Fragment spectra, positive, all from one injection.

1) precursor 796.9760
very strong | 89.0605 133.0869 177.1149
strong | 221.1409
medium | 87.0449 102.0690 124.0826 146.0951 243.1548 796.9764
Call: By mass alone: 89.0605 C4H9O2+, 87.0449 C4H7O2+. No confident formula. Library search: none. Elutes at 254 s.

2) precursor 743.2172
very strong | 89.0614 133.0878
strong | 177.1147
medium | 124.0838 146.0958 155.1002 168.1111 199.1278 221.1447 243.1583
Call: No confident formula. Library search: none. Elutes at 253 s.

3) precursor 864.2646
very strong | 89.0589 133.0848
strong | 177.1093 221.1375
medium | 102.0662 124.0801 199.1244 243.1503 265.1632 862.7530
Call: By mass alone: 89.0589 C4H9O2+. No confident formula. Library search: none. Elutes at 257 s.

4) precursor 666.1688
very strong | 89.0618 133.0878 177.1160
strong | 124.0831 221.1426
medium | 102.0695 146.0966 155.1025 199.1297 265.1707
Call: By mass alone: 146.0966 C10H12N+. No confident formula. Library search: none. Elutes at 247 s.

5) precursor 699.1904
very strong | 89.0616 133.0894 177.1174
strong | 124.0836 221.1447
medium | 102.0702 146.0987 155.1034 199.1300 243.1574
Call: No confident formula. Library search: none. Elutes at 249 s.

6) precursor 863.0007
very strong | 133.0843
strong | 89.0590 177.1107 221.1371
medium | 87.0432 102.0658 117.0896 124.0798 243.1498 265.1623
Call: By mass alone: 89.0590 C4H9O2+, 87.0432 C4H7O2+. No confident formula. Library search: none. Elutes at 258 s.

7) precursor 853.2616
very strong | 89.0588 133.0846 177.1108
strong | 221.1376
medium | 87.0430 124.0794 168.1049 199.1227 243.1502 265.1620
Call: By mass alone: 89.0588 C4H9O2+, 87.0430 C4H7O2+. No confident formula. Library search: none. Elutes at 257 s.

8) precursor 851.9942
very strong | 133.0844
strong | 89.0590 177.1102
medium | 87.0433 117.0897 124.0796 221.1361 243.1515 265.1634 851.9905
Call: By mass alone: 89.0590 C4H9O2+, 87.0433 C4H7O2+. No confident formula. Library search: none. Elutes at 257 s.

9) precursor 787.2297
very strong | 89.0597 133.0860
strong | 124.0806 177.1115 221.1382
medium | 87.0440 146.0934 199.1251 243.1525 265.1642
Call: By mass alone: 89.0597 C4H9O2+, 87.0440 C4H7O2+. No confident formula. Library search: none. Elutes at 255 s.

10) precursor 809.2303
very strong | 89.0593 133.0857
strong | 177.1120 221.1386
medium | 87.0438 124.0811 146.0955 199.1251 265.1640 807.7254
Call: By mass alone: 89.0593 C4H9O2+, 87.0438 C4H7O2+. No confident formula. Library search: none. Elutes at 255 s.

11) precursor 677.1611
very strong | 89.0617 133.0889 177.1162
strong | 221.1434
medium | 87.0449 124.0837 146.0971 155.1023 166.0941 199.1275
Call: By mass alone: 146.0971 C10H12N+, 87.0449 C4H7O2+. No confident formula. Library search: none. Elutes at 248 s.

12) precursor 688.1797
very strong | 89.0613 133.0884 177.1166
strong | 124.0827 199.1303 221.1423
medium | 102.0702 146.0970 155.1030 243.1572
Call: By mass alone: 146.0970 C10H12N+. No confident formula. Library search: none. Elutes at 248 s.

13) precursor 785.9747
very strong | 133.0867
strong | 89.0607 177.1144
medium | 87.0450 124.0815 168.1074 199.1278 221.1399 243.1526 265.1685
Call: By mass alone: 133.0867 C6H13O3+, 89.0607 C4H9O2+, 87.0450 C4H7O2+. No confident formula. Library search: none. Elutes at 254 s.

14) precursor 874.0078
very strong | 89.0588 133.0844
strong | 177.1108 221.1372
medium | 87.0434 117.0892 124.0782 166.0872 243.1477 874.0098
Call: By mass alone: 89.0588 C4H9O2+, 87.0434 C4H7O2+. No confident formula. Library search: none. Elutes at 257 s.

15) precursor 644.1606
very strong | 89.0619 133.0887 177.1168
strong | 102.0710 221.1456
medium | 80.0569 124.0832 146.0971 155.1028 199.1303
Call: By mass alone: 146.0971 C10H12N+. No confident formula. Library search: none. Elutes at 246 s.

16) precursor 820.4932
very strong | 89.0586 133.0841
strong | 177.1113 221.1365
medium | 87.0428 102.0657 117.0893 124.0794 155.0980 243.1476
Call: By mass alone: 89.0586 C4H9O2+, 87.0428 C4H7O2+. No confident formula. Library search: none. Elutes at 256 s.

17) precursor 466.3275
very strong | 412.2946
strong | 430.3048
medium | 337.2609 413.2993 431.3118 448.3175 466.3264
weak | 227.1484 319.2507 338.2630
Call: Ion formula probably C23H49NO6P+. The call may need more than this one scan. Elutes at 248 s.
Assigned peaks: 430.3048: C23H45NO4P+ | 448.3175: C23H47NO5P+ | 466.3264: C23H49NO6P+ (precursor)

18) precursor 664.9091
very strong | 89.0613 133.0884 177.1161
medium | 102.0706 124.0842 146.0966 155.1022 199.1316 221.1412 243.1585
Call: By mass alone: 146.0966 C10H12N+. No confident formula. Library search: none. Elutes at 247 s.

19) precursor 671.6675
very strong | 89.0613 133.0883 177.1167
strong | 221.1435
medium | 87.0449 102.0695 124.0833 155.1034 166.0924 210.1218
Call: By mass alone: 87.0449 C4H7O2+. No confident formula. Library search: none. Elutes at 247 s.

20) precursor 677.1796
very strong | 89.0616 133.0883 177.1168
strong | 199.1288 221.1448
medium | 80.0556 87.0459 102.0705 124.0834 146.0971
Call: By mass alone: 146.0971 C10H12N+. No confident formula. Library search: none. Elutes at 248 s.

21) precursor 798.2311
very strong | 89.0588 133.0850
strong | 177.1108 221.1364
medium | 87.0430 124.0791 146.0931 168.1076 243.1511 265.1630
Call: By mass alone: 89.0588 C4H9O2+, 87.0430 C4H7O2+. No confident formula. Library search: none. Elutes at 256 s.

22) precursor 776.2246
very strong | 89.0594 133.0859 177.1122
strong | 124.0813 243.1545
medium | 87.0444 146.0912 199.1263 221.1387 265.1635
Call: Ion formula probably C32H42NO21+. A better scan would help confirm this. Elutes at 255 s.
Assigned peaks: 87.0444: C4H7O2+ | 89.0594: C4H9O2+ | 133.0859: C6H13O3+ | 177.1122: C8H17O4+ | 221.1387: C10H21O5+ | 265.1635: C12H25O6+

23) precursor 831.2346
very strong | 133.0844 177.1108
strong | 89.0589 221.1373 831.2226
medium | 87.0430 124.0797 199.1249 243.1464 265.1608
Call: By mass alone: 89.0589 C4H9O2+, 87.0430 C4H7O2+. No confident formula. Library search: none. Elutes at 256 s.

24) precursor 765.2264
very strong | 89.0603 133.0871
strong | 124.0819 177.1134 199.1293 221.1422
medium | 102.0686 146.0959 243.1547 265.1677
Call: By mass alone: 89.0603 C4H9O2+. No confident formula. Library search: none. Elutes at 254 s.

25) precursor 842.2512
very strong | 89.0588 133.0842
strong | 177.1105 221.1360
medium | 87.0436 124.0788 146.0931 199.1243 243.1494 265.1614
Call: By mass alone: 89.0588 C4H9O2+, 87.0436 C4H7O2+. No confident formula. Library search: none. Elutes at 256 s.

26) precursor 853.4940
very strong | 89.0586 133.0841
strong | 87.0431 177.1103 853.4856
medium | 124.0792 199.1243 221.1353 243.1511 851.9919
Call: By mass alone: 89.0586 C4H9O2+, 87.0431 C4H7O2+. No confident formula. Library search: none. Elutes at 257 s.

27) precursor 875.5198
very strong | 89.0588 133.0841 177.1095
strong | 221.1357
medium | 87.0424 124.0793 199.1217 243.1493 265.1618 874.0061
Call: By mass alone: 89.0588 C4H9O2+. No confident formula. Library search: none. Elutes at 258 s.

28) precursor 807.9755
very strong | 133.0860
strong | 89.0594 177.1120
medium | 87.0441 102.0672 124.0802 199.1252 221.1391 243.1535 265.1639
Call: By mass alone: 89.0594 C4H9O2+, 87.0441 C4H7O2+. No confident formula. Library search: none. Elutes at 255 s.

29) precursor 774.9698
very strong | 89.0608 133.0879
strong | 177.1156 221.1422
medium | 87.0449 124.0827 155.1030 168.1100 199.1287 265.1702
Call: By mass alone: 89.0608 C4H9O2+, 87.0449 C4H7O2+. No confident formula. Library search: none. Elutes at 253 s.

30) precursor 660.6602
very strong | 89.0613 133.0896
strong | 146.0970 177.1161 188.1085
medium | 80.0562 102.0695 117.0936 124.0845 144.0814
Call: By mass alone: 146.0970 C10H12N+, 144.0814 C10H10N+. No confident formula. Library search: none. Elutes at 247 s.

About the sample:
Species: Homo sapiens
Mass spectrometer: impact
Extract: ethanol-water (9:1)
Time: day 0
Clinical group: healthy
Method: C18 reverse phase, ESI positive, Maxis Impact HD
Material: feces
Study: Malawi Legume Study
